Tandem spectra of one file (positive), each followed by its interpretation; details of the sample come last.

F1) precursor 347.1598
155.065 = 2.0, 231.207 = 1.4, 235.032 = 6.8, 288.920 = 1.8, 291.097 = 21.1 <C10H21NaO6P+ (C4H8 lost)>,
292.100 = 1.5, 293.094 = 1.7, 341.718 = 1.6, 345.182 = 6.2, 347.160 = 100.0 <C14H29NaO6P+ precursor>
-> Ion formula probably C14H29NaO6P+. Estimated probability 0.64. Retention 5.7 min.
Possible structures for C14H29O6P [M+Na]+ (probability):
  CC(OP(=O)(OC(C)(C)C)OC(C)(C)C)C(C)(C)C(=O)O: 6%
  CC(C)(COP(=O)(OC(C)(C)C)OC(C)(C)C)CC(=O)O: 4%
  other: 90%

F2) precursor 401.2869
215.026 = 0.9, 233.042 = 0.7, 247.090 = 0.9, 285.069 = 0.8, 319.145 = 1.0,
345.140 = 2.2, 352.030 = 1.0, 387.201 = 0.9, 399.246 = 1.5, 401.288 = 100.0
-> Ion formula probably C20H42NaO6+. This ion alone may not settle the call. Retention 5.6 min.

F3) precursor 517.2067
105.033 = 14.2 <C7H5O+>, 138.051 = 4.6, 149.060 = 100.0 <C9H9O2+>, 150.058 = 6.1, 193.085 = 24.1 <C11H13O3+>,
204.087 = 7.0, 233.079 = 12.8, 307.117 = 14.7 <C16H19O6+>, 351.147 = 4.8, 515.294 = 4.3
-> Ion formula probably C27H33O10+. This scan alone may not settle the call. Estimated probability 0.78. Retention 5.7 min.

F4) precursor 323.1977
137.000 = 100.0 <C3H6O4P+ (C12H26O lost)>, 139.002 = 3.8, 155.009 = 18.3 <C3H8O5P+ (C12H24 lost)>, 193.064 = 9.7, 194.065 = 4.0,
211.073 = 21.3 <C7H16O5P+ (C8H16 lost)>, 257.125 = 4.2, 267.134 = 14.3 <C11H24O5P+ (C4H8 lost)>, 291.149 = 4.2, 323.201 = 13.6 <C15H32O5P+ precursor>
-> Likely butyl 3-dibutoxyphosphorylpropanoate, CCCCOC(=O)CCP(=O)(OCCCC)OCCCC (C15H31O5P, [M+H]+). Estimated probability 0.71. Retention 5.7 min.
Possible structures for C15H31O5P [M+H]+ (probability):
  butyl 3-dibutoxyphosphorylpropanoate, CCCCOC(=O)CCP(=O)(OCCCC)OCCCC: 71%
  other: 29%

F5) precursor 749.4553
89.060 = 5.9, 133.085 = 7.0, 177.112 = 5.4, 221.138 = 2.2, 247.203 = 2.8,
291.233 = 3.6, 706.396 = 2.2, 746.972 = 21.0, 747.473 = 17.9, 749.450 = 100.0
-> By mass alone: 89.060 C4H9O2+. No confident formula. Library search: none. Retention 6.1 min.

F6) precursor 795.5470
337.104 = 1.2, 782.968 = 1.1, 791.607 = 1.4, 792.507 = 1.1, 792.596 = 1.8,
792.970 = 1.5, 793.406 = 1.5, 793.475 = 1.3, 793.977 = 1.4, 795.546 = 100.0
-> Ion formula probably C39H80NaO14+. This ion alone may not settle the call. Retention 5.8 min.

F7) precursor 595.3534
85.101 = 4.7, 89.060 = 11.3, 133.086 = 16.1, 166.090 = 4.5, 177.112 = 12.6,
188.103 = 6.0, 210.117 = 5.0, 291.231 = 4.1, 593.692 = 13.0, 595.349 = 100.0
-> By mass alone: 133.086 C6H13O3+, 89.060 C4H9O2+, 85.101 C6H13+. No confident formula. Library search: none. Retention 6.1 min.

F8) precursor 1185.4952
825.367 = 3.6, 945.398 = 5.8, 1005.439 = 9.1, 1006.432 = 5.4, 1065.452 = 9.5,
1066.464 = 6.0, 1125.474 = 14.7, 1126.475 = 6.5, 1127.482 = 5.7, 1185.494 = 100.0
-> Mass differences fit C2H4O2 to 1125.474. No confident formula. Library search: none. Retention 5.5 min.

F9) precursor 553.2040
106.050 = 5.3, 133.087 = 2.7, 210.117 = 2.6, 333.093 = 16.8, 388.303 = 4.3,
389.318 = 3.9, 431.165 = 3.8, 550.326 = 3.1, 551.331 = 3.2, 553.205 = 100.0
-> Ion formula probably C28H34NaO10+. This scan alone may not settle the call. Retention 6.0 min.

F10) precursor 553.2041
105.033 = 4.2 <C7H5O+>, 149.060 = 62.0 <C9H9O2+>, 150.059 = 3.6, 193.085 = 28.1 <C11H13O3+>, 194.089 = 3.5,
242.292 = 4.6, 341.095 = 5.4, 550.653 = 4.5, 551.330 = 5.1, 553.205 = 100.0 <C28H34NaO10+ precursor>
-> Ion formula probably C28H34NaO10+. This scan alone may not settle the call. Estimated probability 0.76. Retention 5.9 min.

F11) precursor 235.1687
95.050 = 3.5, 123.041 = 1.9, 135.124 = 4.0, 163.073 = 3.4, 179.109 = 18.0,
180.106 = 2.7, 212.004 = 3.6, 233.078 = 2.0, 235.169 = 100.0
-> The ion is C15H23O2+. This scan alone may not settle the call. Retention 5.8 min.

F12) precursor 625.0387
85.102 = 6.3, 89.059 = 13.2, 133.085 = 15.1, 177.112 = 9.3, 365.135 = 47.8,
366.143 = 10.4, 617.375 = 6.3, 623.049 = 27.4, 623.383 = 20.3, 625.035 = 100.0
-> By mass alone: 89.059 C4H9O2+, 85.102 C6H13+. No confident formula. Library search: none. Retention 6.1 min.

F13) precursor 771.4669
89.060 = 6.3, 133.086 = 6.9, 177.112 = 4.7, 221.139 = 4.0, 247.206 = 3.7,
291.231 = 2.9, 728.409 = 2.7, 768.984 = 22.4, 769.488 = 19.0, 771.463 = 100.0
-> By mass alone: 89.060 C4H9O2+. No confident formula. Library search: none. Retention 6.1 min.

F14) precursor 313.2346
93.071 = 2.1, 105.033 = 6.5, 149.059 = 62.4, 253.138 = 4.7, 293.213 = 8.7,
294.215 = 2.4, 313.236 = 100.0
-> Ion formula probably C16H34NaO4+. This ion alone may not settle the call. Retention 5.6 min.

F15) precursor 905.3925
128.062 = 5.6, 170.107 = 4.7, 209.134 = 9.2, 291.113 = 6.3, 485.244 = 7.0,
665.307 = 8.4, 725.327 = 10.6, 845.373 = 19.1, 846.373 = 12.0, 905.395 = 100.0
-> Mass differences fit C2H4O2 to 845.373, C6H12O6 to 725.327. No confident formula. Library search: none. Retention 5.7 min.

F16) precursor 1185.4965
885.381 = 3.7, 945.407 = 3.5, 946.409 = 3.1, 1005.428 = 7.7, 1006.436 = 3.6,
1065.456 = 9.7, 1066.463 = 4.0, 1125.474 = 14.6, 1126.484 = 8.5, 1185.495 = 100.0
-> Mass differences fit C2H4O2 to 1125.474, C6H12O6 to 1005.428. No confident formula. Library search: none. Retention 5.5 min.

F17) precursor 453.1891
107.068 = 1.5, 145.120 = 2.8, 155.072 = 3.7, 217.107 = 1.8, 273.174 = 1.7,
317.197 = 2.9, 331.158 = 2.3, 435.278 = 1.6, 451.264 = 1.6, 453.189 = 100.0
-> Ion formula probably C24H30NaO7+. This scan alone may not settle the call. Retention 5.9 min.

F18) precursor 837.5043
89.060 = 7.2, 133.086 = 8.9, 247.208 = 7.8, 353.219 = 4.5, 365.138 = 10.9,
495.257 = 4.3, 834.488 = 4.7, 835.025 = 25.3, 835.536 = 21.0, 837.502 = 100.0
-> By mass alone: 133.086 C6H13O3+, 89.060 C4H9O2+. No confident formula. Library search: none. Retention 6.0 min.

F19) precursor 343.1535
105.033 = 21.4 <C7H5O+>, 163.075 = 100.0 <C10H11O2+ (C10H12O3 lost)>, 164.078 = 12.1
-> [M+H]+ of C20H22O5; probably Di(propylene glycol) dibenzoate, CC(COCC(C)OC(=O)c1ccccc1)OC(=O)c1ccccc1 or a near isomer. Likely class: Benzene and substituted derivatives. Estimated probability 0.84. Retention 5.8 min.
Possible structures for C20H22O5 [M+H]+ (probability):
  Di(propylene glycol) dibenzoate, CC(COCC(C)OC(=O)c1ccccc1)OC(=O)c1ccccc1: 34%
  2-(2-benzoyloxypropoxy)propyl benzoate, CC(COC(=O)c1ccccc1)OCC(C)OC(=O)c1ccccc1: 11%
  3-(3-benzoyloxypropoxy)propyl benzoate, O=C(OCCCOCCCOC(=O)c1ccccc1)c1ccccc1: 10%
  2-(1-benzoyloxypropan-2-yloxy)propyl benzoate, CC(COC(=O)c1ccccc1)OC(C)COC(=O)c1ccccc1: 9%
  other: 36%

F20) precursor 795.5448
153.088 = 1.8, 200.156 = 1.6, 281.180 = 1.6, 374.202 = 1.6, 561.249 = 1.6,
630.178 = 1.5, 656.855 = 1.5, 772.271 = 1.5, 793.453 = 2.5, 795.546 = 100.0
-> Ion formula probably C39H80NaO14+. This ion alone may not settle the call. Retention 5.7 min.

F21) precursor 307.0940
105.030 = 4.0 <C5H6NaO+>, 151.098 = 2.1, 163.074 = 24.4 <C10H11O2+ (C7H5NaO2 lost)>, 164.081 = 3.6, 165.091 = 3.7 <C10H13O2+ (C7H3NaO2 lost)>,
224.977 = 2.3, 255.049 = 2.1, 291.193 = 4.3, 305.303 = 5.8, 307.094 = 100.0 <C17H16NaO4+ precursor>
-> Ion formula probably C17H16NaO4+. Estimated probability 0.86. Retention 5.7 min.
Possible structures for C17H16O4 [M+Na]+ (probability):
  CC(COC(=O)c1ccccc1)OC(=O)c1ccccc1: 33%
  3-benzoyloxypropyl benzoate, O=C(OCCCOC(=O)c1ccccc1)c1ccccc1: 14%
  other: 53%

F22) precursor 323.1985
137.000 = 100.0 <C3H6O4P+ (C12H26O lost)>, 138.005 = 5.2, 155.009 = 18.0, 193.063 = 6.2 <C7H14O4P+ (C8H18O lost)>, 211.073 = 28.6 <C7H16O5P+ (C8H16 lost)>,
267.136 = 15.1 <C11H24O5P+ (C4H8 lost)>, 323.196 = 22.8 <C15H32O5P+ precursor>
-> Likely butyl 3-dibutoxyphosphorylpropanoate, CCCCOC(=O)CCP(=O)(OCCCC)OCCCC (C15H31O5P, [M+H]+). Likely class: Organic phosphonic acids and derivatives. Estimated probability 0.73. Retention 5.7 min.
Possible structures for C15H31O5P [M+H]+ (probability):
  butyl 3-dibutoxyphosphorylpropanoate, CCCCOC(=O)CCP(=O)(OCCCC)OCCCC: 73%
  other: 27%

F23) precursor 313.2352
91.054 = 2.8, 105.034 = 2.6, 149.060 = 71.9 <C9H9O2+ (C9H24O2 lost)>, 150.063 = 3.3, 253.141 = 4.6,
293.211 = 2.4, 295.213 = 2.8, 311.268 = 2.6, 313.235 = 100.0 <C18H33O4+ precursor>
-> Ion formula probably C18H33O4+. This scan alone may not settle the call. Estimated probability 0.74. Retention 5.6 min.

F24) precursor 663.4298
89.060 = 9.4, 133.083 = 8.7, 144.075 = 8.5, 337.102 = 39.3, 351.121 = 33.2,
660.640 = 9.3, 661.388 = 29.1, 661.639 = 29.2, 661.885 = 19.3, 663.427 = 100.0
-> By mass alone: 89.060 C4H9O2+. No confident formula. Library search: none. Retention 5.6 min.

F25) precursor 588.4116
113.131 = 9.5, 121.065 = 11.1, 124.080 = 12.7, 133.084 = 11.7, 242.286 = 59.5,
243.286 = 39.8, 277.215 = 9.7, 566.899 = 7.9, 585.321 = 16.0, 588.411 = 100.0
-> Ion formula probably C30H55N5NaO5+. This ion alone may not settle the call. Retention 5.9 min.

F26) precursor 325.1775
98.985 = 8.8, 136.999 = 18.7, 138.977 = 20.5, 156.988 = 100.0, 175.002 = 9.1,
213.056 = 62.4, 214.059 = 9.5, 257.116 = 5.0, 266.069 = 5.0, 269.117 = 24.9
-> Ion formula probably C14H30O6P+. This scan alone may not settle the call. Retention 5.8 min.

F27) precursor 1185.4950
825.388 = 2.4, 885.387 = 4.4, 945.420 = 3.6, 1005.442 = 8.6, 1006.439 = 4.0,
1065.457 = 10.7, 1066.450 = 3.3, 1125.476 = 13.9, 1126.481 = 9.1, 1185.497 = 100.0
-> Mass differences fit C2H4O2 to 1125.476. No confident formula. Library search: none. Retention 5.5 min.

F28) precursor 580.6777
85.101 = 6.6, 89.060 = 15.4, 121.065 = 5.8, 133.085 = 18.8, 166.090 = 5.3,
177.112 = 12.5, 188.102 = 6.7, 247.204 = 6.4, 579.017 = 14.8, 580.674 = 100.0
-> By mass alone: 89.060 C4H9O2+, 85.101 C6H13+. No confident formula. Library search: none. Retention 6.1 min.

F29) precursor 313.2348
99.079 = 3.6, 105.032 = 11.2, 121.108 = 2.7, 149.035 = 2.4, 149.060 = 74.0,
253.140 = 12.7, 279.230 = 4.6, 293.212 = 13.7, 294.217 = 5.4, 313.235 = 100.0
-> The ion is C16H34NaO4+. This ion alone may not settle the call. Retention 5.5 min.

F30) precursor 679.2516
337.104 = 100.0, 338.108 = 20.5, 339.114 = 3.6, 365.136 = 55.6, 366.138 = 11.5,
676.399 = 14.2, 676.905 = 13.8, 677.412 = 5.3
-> Tentative formulas, best first: C38H40NaO10+ (74% of fragment height). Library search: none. Retention 5.8 min.

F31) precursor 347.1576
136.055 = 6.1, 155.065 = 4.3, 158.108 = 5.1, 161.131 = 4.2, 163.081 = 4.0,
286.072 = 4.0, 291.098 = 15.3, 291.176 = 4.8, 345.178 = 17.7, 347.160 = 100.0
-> Ion formula probably C14H29NaO6P+. This scan alone may not settle the call. Retention 5.8 min.

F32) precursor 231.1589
101.023 = 100.0 <C4H5O3+ (C8H18O lost)>, 102.026 = 7.9, 119.034 = 4.4 <C4H7O4+ (C8H16 lost)>, 157.086 = 26.9 <C8H13O3+ (C4H10O lost)>, 175.093 = 3.5
-> Likely Dibutyl succinate, CCCCOC(=O)CCC(=O)OCCCC (C12H22O4, [M+H]+). Estimated probability 0.82. Retention 5.5 min.
Possible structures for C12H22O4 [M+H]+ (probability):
  Dibutyl succinate, CCCCOC(=O)CCC(=O)OCCCC: 82%
  other: 18%

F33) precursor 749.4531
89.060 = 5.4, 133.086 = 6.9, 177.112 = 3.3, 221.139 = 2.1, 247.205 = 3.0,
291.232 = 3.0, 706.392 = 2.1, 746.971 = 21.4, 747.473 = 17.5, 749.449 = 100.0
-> By mass alone: 89.060 C4H9O2+. No confident formula. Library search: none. Retention 6.1 min.

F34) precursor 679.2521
337.104 = 100.0 <C18H18NaO5+>, 337.195 = 3.0, 338.108 = 15.7, 365.136 = 60.0, 366.138 = 13.6
-> Ion formula probably C38H40NaO10+. This ion alone may not settle the call. Estimated probability 0.64. Retention 5.8 min.

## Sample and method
Sample origin: Homo sapiens
Acquired on: maXis
Material: feces
Dataset: Danone fermentation study
